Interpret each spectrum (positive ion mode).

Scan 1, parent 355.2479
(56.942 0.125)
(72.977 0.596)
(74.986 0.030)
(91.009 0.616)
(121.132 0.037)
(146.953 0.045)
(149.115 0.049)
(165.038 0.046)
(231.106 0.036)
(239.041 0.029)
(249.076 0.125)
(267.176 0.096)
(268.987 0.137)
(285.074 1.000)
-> Tentative composition C20H35O5+. Another ion of the same compound would help confirm this. Some main peaks are unassigned, so the spectrum may be mixed. Retention 2977 s.

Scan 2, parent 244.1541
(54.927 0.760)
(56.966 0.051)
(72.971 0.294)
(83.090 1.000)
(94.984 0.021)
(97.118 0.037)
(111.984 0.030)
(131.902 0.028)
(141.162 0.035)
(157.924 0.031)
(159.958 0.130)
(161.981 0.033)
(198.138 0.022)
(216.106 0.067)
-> Tentative composition C12H22NO4+. Some main peaks are unassigned, so the spectrum may be mixed. Retention 2977 s.

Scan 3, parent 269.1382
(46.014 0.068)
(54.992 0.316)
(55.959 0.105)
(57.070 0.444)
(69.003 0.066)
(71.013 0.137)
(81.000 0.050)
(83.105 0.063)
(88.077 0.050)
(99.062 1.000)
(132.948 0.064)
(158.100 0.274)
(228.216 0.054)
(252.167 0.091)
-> Tentative composition C14H21O5+. This spectrum alone may not be enough to confirm it. Some main peaks are unassigned, so the spectrum may be mixed. Retention 2977 s.

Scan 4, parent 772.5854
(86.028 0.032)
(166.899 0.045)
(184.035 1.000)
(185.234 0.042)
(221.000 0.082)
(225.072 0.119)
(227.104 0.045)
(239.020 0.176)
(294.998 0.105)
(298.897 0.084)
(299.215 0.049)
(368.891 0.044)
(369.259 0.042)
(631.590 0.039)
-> Tentative composition C43H83NO8P+. This scan alone may not settle the call. Retention 2978 s.

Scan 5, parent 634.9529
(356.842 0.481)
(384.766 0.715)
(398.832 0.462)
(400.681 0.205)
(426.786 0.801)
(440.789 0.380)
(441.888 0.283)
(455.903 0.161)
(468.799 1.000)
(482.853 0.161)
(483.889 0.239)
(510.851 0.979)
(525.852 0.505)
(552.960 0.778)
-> Reads as inorganic or metal-containing ion. Retention 2978 s.

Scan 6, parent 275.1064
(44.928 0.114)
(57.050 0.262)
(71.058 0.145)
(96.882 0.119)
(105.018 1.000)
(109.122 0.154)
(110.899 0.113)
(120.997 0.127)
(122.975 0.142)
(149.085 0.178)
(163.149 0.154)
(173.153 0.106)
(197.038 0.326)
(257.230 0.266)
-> No formula scored well. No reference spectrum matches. Retention 2978 s.

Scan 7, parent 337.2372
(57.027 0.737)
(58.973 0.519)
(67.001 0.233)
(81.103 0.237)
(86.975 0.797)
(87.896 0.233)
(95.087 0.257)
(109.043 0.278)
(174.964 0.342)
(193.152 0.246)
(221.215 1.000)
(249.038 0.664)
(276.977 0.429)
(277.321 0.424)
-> Tentative composition C20H33O4+. Some main peaks are unassigned, so the spectrum may be mixed. Retention 2978 s.

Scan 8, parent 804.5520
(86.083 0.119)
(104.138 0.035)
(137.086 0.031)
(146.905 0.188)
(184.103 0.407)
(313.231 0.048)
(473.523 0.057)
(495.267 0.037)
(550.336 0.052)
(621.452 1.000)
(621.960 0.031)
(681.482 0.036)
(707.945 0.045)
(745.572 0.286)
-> Tentative composition C44H80NNaO8P+. This scan alone may not settle the call. Retention 2978 s.

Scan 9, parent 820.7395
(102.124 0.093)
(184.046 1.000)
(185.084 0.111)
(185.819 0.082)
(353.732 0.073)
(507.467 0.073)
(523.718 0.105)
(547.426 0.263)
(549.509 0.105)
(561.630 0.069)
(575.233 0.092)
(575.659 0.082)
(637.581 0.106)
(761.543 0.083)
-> Tentative composition C51H98NO6+. Some main peaks are unassigned, so the spectrum may be mixed. Retention 2979 s.

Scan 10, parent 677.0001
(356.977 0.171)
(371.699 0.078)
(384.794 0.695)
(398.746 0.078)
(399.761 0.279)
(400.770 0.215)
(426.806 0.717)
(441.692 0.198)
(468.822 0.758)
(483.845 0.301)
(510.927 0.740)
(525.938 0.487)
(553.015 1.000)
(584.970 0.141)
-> Reads as inorganic or metal-containing ion. Retention 2979 s.

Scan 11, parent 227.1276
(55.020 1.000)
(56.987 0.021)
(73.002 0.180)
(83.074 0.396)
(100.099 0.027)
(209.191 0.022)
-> Ion formula C12H19O4+; adduct and structure open. This scan alone may not settle the call. Some main peaks are unassigned, so the spectrum may be mixed. Retention 2979 s.

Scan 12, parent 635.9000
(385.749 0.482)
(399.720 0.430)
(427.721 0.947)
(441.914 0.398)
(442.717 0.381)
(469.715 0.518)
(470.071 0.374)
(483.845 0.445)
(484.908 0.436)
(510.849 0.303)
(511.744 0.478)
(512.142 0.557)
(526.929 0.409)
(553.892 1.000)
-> Reads as inorganic or metal-containing ion. Retention 2979 s.

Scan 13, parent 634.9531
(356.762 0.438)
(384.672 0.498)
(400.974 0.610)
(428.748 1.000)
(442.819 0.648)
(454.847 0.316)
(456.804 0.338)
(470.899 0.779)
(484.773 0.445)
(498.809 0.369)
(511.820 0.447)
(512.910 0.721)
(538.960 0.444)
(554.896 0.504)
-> Reads as inorganic or metal-containing ion. Retention 2979 s.

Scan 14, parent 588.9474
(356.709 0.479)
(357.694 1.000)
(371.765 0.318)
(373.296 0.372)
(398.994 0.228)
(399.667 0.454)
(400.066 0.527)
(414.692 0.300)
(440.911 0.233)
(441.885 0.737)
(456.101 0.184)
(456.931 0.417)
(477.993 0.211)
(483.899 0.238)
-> Reads as inorganic or metal-containing ion. Retention 2979 s.

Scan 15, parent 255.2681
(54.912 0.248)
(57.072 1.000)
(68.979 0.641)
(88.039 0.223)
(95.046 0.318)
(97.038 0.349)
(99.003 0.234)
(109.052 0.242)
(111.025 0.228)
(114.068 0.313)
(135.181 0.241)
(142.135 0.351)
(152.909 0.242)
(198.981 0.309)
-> No formula scored well. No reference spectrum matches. Retention 2979 s.

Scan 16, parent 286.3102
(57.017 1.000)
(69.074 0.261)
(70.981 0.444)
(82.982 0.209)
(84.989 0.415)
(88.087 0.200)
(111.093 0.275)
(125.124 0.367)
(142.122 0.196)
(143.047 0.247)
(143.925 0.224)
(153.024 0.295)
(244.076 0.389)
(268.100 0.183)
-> No formula scored well. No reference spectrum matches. Retention 2980 s.

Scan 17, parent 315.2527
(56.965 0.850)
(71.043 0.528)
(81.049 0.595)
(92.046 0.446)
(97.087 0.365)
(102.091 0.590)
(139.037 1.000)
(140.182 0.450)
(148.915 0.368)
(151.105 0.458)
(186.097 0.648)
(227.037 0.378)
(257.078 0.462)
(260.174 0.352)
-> No formula scored well. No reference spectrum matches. Retention 2980 s.

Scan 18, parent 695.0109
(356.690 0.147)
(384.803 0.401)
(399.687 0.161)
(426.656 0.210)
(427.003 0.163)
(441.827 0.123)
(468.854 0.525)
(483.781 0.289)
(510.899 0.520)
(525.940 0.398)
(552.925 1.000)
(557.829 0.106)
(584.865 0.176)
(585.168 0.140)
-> Reads as inorganic or metal-containing ion. Retention 2980 s.

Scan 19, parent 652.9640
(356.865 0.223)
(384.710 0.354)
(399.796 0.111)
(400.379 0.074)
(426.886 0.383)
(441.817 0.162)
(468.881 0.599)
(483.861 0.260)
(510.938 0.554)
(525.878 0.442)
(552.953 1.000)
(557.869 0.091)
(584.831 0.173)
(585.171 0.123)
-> Reads as inorganic or metal-containing ion. Retention 2980 s.

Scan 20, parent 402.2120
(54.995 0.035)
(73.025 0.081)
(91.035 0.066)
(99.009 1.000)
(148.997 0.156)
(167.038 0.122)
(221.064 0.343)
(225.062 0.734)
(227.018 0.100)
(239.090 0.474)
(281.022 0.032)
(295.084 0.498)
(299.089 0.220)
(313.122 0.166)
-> Reads as siloxane background ion. This scan alone may not settle the call. Retention 2980 s.

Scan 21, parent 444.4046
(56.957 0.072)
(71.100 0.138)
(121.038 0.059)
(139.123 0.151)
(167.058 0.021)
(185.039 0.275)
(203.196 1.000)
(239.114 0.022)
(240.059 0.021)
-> Ion formula C26H54NO4+; adduct and structure open. This scan alone may not settle the call. Some main peaks are unassigned, so the spectrum may be mixed. Retention 2980 s.

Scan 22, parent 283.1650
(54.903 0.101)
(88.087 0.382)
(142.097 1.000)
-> Tentative composition C14H23N2O4+. This scan alone may not settle the call. Some main peaks are unassigned, so the spectrum may be mixed. Retention 2980 s.

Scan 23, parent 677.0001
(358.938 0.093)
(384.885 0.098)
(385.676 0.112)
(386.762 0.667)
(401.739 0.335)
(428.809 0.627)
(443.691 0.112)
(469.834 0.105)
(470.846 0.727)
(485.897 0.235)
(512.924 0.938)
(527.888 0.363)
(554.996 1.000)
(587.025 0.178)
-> Reads as inorganic or metal-containing ion. Retention 2980 s.

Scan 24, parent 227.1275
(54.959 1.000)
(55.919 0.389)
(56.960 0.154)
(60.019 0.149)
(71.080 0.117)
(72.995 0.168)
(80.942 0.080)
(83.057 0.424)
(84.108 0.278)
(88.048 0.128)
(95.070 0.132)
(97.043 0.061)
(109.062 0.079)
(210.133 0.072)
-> Ion formula C12H19O4+; adduct and structure open. This scan alone may not settle the call. Some main peaks are unassigned, so the spectrum may be mixed. Retention 2980 s.

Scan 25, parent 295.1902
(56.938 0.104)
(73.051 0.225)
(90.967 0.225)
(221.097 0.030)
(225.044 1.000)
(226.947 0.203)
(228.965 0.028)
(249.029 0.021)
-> Reads as siloxane background ion. This scan alone may not settle the call. Retention 2980 s.

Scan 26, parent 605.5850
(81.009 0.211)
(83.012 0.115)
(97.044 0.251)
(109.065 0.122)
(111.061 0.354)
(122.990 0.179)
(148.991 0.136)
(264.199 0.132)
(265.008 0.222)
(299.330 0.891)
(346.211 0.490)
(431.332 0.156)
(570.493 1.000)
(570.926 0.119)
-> No formula scored well. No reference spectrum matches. Retention 2981 s.

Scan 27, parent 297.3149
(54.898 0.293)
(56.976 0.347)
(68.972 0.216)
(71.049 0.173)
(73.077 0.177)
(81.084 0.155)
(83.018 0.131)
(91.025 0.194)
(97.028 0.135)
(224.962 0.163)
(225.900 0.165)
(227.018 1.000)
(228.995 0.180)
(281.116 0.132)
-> No formula scored well. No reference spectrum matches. Retention 2981 s.

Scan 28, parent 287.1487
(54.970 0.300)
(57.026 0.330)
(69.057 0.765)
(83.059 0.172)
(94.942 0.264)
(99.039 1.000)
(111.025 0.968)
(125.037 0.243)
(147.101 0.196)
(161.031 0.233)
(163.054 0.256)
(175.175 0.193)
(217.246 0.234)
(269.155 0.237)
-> No formula scored well. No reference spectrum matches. Retention 2981 s.

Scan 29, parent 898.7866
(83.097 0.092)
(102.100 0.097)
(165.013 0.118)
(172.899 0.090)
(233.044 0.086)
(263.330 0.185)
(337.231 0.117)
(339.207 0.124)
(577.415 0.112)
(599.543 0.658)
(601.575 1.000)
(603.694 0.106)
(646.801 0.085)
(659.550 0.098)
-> Assigned ions: 601.575 C37H77O5+, 233.044 C12H9O5+. Tentative composition C57H104NO6+. Retention 2981 s.

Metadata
Source: Homo sapiens
MS platform: Orbitrap Eclipse
Method: MS/MS in quadrupole linear ion trap
Material: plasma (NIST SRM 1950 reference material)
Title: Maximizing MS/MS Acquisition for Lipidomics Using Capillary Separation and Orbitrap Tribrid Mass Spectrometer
